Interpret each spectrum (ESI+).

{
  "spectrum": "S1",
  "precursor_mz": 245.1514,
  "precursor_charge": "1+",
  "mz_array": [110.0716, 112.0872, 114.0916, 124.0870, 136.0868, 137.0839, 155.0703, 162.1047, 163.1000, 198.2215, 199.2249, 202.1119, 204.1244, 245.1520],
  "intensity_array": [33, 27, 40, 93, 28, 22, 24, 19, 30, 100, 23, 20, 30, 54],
  "ann": ["C5H8N3+", "C5H10N3+", "", "C6H10N3+", "C7H10N3+", "C6H9N4+", "", "C9H12N3+ loss of C3H5N3", "C8H11N4+ loss of C4H6N2", "", "", "", "C10H14N5+ loss of C2H3N", "C12H17N6+ precursor"]
}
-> The ion is C12H17N6+. This ion alone may not settle the call. (p = 0.98). Observed at 10.1 min.

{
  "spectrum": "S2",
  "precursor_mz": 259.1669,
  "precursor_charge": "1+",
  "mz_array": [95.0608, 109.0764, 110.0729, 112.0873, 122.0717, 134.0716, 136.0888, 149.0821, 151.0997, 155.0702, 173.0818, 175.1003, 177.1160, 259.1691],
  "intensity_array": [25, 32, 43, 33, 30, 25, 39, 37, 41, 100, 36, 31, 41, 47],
  "ann": ["C5H7N2+", "C6H9N2+", "", "", "", "", "C9H12O+•", "C6H13O4+", "C9H13NO+•", "C8H11O3+", "C8H13O4+ loss of C4H10N2", "C11H13NO+•", "C11H15NO+•", "C12H23N2O4+ precursor"]
}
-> Ion formula probably C12H23N2O4+. This ion alone may not settle the call. (p = 0.72). Observed at 10.2 min.

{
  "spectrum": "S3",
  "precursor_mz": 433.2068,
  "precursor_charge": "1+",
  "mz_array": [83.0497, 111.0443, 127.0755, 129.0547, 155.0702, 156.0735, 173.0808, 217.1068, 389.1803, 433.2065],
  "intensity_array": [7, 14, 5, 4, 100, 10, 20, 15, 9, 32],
  "ann": ["C5H7O+", "C6H7O2+", "C7H11O2+", "C6H9O3+", "C8H11O3+", "", "C8H13O4+", "C10H17O5+", "C18H29O9+ loss of C2H4O", "C20H33O10+ precursor"]
}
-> [M+H]+ of C20H32O10; best candidate, uncertain: 1,4,7,14,17,20-hexaoxacyclohexacosane-8,13,21,26-tetrone, O=C1CCCCC(=O)OCCOCCOC(=O)CCCCC(=O)OCCOCCO1. Likely class: Carboxylic acids and derivatives. (p = 0.67). Observed at 10.1 min.
Ranked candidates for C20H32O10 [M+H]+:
- 1,4,7,14,17,20-hexaoxacyclohexacosane-8,13,21,26-tetrone, O=C1CCCCC(=O)OCCOCCOC(=O)CCCCC(=O)OCCOCCO1 67%
- not listed 33%

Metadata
Sample origin: Homo sapiens
Mass spectrometer: Q Exactive
Study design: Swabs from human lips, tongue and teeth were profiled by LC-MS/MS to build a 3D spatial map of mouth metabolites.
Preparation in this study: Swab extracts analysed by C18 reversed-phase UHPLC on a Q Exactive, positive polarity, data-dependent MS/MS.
Method: C18 RP-UHPLC, Q Exactive, positive mode
Material: mouth swab
Data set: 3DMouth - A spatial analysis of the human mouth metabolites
